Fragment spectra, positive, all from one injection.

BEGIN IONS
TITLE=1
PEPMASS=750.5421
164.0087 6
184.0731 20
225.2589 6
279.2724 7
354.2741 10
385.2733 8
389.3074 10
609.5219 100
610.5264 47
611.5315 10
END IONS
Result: The ion is C43H77NO7P+. It comes off at 572 s.

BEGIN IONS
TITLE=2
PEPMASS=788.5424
86.0960 3
119.0905 3
184.0741 100 C5H15NO4P+
185.0784 13
241.9739 4
307.1392 3
609.4864 3
786.4993 8
786.6159 6
788.5432 13 precursor
END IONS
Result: Best ion formula, uncertain: C42H79NO10P+. Likely class: Glycerophospholipids. (p = 0.84). It comes off at 577 s.

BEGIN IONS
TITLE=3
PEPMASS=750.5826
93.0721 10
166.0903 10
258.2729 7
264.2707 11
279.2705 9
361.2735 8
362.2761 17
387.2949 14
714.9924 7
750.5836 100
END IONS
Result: The ion is C42H81NNaO8+. This ion alone may not settle the call. It comes off at 612 s.

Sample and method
Organism: Mus musculus
Mass spectrometer: impact
Study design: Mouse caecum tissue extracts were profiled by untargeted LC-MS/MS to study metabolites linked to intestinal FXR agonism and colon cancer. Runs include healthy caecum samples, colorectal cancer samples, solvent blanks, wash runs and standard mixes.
Health: colorectal cancer
Method: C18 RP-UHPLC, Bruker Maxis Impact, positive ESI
Material: caecum tissue
Extract: methanol-water (1:1)
Dataset: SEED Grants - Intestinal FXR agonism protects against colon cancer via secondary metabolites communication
